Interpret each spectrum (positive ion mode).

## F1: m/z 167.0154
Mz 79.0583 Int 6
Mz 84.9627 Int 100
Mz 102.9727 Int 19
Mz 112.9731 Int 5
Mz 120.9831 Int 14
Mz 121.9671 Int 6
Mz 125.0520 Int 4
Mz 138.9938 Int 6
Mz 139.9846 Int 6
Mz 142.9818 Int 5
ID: Likely inorganic or metal-containing ion. Confidence 0.80. Retention 0.6 min.

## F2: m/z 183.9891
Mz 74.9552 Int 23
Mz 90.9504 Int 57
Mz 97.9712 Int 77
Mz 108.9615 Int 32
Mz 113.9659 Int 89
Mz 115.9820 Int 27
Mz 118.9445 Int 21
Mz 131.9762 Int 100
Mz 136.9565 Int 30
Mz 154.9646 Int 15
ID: Likely inorganic or metal-containing ion. Confidence 0.80. Retention 0.7 min.

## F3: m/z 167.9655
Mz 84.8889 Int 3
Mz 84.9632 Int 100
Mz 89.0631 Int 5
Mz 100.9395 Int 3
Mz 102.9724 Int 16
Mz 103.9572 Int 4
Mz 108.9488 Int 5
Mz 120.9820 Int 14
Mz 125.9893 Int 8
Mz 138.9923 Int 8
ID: Likely inorganic or metal-containing ion. Confidence 0.80. Retention 0.7 min.

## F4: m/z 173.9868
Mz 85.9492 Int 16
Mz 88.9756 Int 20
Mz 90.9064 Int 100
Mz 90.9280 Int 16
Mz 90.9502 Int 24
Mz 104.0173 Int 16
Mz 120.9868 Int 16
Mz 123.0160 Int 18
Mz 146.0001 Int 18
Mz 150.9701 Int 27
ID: Likely inorganic or metal-containing ion. A better scan would help confirm this. Confidence 0.78. Retention 0.9 min.

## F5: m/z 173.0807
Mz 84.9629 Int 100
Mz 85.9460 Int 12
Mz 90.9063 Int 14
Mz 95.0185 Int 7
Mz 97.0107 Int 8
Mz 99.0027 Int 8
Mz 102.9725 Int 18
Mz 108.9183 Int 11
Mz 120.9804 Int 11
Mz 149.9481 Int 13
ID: Likely inorganic or metal-containing ion. A better scan would help confirm this. Confidence 0.78. Retention 1.0 min.

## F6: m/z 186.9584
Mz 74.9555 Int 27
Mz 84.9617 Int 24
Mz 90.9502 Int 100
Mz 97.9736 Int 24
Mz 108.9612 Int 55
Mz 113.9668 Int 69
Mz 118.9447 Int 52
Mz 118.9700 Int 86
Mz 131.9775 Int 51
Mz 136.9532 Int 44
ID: Likely inorganic or metal-containing ion. A better scan would help confirm this. Confidence 0.78. Retention 1.0 min.

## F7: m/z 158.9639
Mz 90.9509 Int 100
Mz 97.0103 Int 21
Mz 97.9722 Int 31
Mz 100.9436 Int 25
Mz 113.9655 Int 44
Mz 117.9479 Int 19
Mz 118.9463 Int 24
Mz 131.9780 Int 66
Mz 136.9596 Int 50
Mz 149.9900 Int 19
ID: Likely inorganic or metal-containing ion. Confidence 0.80. Retention 1.1 min.

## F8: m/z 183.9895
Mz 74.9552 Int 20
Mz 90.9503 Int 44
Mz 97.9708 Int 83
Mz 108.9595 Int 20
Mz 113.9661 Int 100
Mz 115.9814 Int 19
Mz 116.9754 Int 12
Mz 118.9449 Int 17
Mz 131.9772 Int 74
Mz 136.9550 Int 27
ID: Likely inorganic or metal-containing ion. Confidence 0.80. Retention 1.1 min.

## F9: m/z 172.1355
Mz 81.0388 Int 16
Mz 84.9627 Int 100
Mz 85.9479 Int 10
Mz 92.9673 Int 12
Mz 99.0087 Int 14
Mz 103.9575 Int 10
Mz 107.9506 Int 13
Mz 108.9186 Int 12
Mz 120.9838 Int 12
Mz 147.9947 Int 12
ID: Ion formula probably C9H18NO2+. A better scan would help confirm this. Much of the strong signal is not assigned to this ion. Retention 1.1 min.

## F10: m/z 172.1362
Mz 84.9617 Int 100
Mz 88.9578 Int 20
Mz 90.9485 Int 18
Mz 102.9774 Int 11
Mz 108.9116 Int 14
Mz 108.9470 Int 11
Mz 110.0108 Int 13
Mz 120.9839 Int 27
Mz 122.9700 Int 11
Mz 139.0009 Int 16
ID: Likely inorganic or metal-containing ion. A better scan would help confirm this. Confidence 0.78. Retention 1.5 min.

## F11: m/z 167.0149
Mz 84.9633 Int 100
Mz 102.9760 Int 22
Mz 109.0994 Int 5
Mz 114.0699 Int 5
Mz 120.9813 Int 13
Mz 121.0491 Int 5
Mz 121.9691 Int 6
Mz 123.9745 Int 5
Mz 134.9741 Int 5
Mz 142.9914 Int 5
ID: Likely inorganic or metal-containing ion. A better scan would help confirm this. Confidence 0.76. Retention 1.5 min.

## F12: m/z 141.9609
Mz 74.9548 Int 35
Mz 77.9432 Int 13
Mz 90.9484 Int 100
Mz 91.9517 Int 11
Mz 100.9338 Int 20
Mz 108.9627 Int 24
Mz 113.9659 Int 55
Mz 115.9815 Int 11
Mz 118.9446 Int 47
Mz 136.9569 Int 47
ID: Likely inorganic or metal-containing ion. Confidence 0.80. Retention 1.5 min.

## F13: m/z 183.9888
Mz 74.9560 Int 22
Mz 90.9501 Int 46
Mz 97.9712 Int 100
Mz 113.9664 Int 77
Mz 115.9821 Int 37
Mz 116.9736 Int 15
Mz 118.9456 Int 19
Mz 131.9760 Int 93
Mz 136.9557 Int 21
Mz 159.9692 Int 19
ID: Likely inorganic or metal-containing ion. Confidence 0.80. Retention 1.6 min.

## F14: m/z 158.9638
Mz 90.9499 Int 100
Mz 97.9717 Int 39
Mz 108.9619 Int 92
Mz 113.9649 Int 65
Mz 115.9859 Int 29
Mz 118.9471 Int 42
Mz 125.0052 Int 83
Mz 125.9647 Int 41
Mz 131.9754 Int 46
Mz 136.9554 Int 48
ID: Likely inorganic or metal-containing ion. Confidence 0.80. Retention 1.6 min.

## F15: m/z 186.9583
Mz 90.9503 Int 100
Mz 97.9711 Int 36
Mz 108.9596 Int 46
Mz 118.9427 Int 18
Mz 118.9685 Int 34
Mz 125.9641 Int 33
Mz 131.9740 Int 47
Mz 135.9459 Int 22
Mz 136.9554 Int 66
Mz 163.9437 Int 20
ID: Likely inorganic or metal-containing ion. Confidence 0.80. Retention 1.6 min.

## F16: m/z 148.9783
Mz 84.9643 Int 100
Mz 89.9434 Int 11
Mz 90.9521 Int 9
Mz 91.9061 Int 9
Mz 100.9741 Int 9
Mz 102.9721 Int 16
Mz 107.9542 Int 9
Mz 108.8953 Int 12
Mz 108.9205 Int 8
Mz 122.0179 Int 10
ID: Reads as iron adduct ion (FeC2H7NO3+). Confidence 0.95. Retention 1.7 min.

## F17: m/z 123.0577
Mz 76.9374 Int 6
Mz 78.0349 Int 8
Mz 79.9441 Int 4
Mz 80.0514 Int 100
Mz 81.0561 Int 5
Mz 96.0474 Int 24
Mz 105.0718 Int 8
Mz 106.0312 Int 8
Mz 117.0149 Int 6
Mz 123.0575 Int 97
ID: Precursor loses HCN to 96.0474, HNCO to 80.0514. No confident formula. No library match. Retention 2.0 min.

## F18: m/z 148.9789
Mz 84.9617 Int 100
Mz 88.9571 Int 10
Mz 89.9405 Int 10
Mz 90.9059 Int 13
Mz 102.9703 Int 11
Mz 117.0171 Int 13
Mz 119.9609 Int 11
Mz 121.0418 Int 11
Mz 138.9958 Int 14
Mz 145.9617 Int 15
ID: Likely inorganic or metal-containing ion. A better scan would help confirm this. Confidence 0.70. Retention 2.1 min.

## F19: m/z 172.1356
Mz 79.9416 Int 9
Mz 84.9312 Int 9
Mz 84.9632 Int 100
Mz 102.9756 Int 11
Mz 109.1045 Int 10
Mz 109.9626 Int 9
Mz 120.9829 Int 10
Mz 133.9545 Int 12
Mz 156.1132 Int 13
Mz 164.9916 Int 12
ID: Likely inorganic or metal-containing ion. A better scan would help confirm this. Confidence 0.78. Retention 2.1 min.

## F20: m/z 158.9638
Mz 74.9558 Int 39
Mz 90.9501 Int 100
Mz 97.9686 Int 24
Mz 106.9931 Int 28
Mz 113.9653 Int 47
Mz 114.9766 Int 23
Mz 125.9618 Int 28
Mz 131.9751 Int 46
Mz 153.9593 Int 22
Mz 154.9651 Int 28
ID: Likely inorganic or metal-containing ion. Confidence 0.80. Retention 2.1 min.

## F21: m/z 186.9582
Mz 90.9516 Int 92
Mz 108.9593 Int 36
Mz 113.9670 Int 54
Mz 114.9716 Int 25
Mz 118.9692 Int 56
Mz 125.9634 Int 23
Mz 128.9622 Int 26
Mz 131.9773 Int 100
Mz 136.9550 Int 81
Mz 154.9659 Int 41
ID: Likely inorganic or metal-containing ion. A better scan would help confirm this. Confidence 0.78. Retention 2.1 min.

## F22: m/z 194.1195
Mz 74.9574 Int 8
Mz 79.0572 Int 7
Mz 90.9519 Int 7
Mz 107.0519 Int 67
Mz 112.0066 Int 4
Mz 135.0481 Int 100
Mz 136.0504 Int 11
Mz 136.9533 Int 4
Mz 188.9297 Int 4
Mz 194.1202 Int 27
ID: Ion formula C11H16NO2+; adduct and structure open. A better scan would help confirm this. Much of the strong signal is not assigned to this ion. Retention 2.2 min.

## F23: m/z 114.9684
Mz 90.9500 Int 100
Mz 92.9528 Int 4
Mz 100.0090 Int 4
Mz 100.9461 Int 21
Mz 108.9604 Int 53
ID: Likely inorganic or metal-containing ion. Confidence 0.80. Retention 2.2 min.

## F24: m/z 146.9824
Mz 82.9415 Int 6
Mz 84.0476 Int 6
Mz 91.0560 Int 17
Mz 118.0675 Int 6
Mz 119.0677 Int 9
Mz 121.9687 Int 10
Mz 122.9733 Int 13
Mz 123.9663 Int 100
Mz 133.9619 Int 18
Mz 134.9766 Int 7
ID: Likely inorganic or metal-containing ion. A better scan would help confirm this. Confidence 0.51. Retention 2.4 min.

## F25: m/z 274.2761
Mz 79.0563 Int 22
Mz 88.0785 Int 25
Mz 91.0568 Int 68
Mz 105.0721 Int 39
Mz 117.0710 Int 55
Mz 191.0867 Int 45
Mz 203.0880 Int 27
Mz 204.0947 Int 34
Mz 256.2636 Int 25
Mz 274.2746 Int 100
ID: Ion formula probably C16H36NO2+. A better scan would help confirm this. Much of the strong signal is not assigned to this ion. Retention 2.5 min.

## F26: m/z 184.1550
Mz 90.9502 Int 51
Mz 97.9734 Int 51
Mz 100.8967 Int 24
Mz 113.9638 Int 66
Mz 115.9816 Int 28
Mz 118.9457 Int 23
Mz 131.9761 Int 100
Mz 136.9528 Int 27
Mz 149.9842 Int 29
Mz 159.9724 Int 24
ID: Likely inorganic or metal-containing ion. Confidence 0.80. Retention 2.5 min.

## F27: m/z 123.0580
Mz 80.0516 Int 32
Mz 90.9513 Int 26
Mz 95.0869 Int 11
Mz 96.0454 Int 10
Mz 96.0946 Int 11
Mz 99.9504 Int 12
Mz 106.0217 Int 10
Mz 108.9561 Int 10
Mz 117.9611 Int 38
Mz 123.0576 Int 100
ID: Precursor loses HNCO to 80.0516. No confident formula. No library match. Retention 2.5 min.

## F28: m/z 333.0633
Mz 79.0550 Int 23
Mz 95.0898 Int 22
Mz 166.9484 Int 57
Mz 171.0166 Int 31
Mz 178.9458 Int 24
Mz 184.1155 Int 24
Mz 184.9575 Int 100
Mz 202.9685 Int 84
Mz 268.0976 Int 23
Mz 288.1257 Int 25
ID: Ion formula C12H14N4NaO4S+; adduct and structure open. Another ion of the same compound would help confirm this. Much of the strong signal is not assigned to this ion. Retention 2.5 min.

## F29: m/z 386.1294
Mz 92.0511 Int 16
Mz 108.0470 Int 20 = C3H10NOS+
Mz 121.0156 Int 17 = C4HN4O+
Mz 153.0076 Int 33
Mz 155.0211 Int 50 = C4H3N4O3+
Mz 171.0146 Int 100
Mz 187.0176 Int 16
Mz 229.1102 Int 65
Mz 230.1153 Int 23
Mz 231.1303 Int 20
ID: C18H20N5O3S+; most likely C18H19N5O3S as [M+H]+. No structure assigned. A better scan would help confirm this. Confidence 0.88. Retention 2.6 min.

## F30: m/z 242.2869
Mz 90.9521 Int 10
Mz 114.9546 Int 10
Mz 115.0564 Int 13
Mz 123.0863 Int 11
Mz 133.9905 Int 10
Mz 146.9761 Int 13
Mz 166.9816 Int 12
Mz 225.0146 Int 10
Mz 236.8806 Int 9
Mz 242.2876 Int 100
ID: Ion formula probably C16H36N+. A better scan would help confirm this. Retention 2.7 min.

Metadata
MS platform: maXis
Preparation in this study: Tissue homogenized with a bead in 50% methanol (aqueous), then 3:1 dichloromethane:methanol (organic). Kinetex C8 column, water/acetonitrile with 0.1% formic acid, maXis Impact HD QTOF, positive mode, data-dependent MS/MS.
Sample metadata: material: sulfamethazine, sulfadimethoxine, sulfachloropyridazine, coumarin-314, sulfamethizole, amitriptyline; run type: standard
Project: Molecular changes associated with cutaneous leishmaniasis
